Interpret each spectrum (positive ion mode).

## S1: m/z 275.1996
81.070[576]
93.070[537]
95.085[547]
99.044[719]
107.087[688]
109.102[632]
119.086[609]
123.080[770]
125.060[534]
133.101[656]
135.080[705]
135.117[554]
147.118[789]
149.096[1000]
By mass alone: 135.117 C10H15+, 133.101 C10H13+, 119.086 C9H11+, 109.102 C8H13+, 107.087 C8H11+, 95.085 C7H11+, 93.070 C7H9+, 81.070 C6H9+. Retention time: 180 s.

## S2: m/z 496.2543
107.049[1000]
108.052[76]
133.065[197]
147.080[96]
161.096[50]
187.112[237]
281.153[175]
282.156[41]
Peaks explained: 187.112 C13H15O+, 107.049 C7H7O+. [M+NH4]+ of C25H34O9; a weak lead is OCC1OC(OC(CCc2ccc(O)cc2)CC(O)CCc2ccc(O)cc2)C(O)C(O)C1O or something close to it. Retention time: 163 s.
Structure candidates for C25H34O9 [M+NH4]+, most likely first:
  OCC1OC(OC(CCc2ccc(O)cc2)CC(O)CCc2ccc(O)cc2)C(O)C(O)C1O 0.52
  OCC1OC(OC(CCc2ccc(O)cc2)C(O)CCCc2ccc(O)cc2)C(O)C(O)C1O 0.06
  not listed 0.42

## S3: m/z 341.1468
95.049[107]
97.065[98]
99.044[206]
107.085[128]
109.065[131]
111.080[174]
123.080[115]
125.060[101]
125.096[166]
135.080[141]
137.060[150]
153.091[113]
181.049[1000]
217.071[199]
By mass alone: 107.085 C8H11+. Retention time: 180 s.

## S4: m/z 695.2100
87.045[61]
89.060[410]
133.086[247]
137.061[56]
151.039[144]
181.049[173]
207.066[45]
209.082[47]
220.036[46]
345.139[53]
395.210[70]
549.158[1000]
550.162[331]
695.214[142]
Best ion formula, uncertain: C30H40NaO17+. This ion alone may not settle the call. Retention time: 158 s.

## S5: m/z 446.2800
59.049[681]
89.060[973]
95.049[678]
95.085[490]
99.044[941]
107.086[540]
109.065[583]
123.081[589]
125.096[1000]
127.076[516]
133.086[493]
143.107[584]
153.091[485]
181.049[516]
By mass alone: 107.086 C8H11+, 95.085 C7H11+, 89.060 C4H9O2+, 59.049 C3H7O+. Retention time: 172 s.

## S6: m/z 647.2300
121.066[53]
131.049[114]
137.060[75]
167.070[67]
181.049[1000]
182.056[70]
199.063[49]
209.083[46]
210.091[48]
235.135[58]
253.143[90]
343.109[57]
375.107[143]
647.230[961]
Main product ions: 181.049 C9H9O4+, 167.070 C9H11O3+, 137.060 C8H9O2+, 131.049 C9H7O+, 121.066 C8H9O+. C30H40NaO14+; most likely C30H40O14 as [M+Na]+. No structure assigned. Retention time: 174 s.
Structure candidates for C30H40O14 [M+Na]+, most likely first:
  COc1cc(C(=O)OCC2OC(OC3CC4(C)COC(C)(C3)C4(O)C=CC(C)=CC(=O)O)C(O)C(O)C2O)cc(OC)c1O 0.40
  not listed 0.60

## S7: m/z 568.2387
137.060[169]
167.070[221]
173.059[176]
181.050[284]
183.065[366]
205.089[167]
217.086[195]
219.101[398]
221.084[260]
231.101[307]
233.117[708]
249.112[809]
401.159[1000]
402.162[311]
Fragments: 401.159 C22H25O7+, 249.112 C14H17O4+, 233.117 C14H17O3+. Best ion formula, uncertain: C27H38NO12+. Retention time: 165 s.

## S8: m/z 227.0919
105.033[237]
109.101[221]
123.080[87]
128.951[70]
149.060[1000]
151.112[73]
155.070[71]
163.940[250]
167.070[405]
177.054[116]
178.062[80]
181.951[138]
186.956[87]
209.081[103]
Fragments: 167.070 C9H11O3+, 149.060 C9H9O2+, 105.033 C7H5O+. Best ion formula, uncertain: C11H15O5+. Retention time: 169 s.
Structure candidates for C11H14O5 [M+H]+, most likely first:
  Genipin, COC(=O)C1=COC(O)C2C(CO)=CCC12 0.22
  COC(=O)C1=COC(O)C2C1CC1OC12C 0.06
  not listed 0.72

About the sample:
Organism: Homo sapiens
Acquired on: Q Exactive
Preparation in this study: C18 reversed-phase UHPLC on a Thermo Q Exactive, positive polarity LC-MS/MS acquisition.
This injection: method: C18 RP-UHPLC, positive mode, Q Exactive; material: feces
Title: ONR HumanStudy
Tags: Sleep
MassIVE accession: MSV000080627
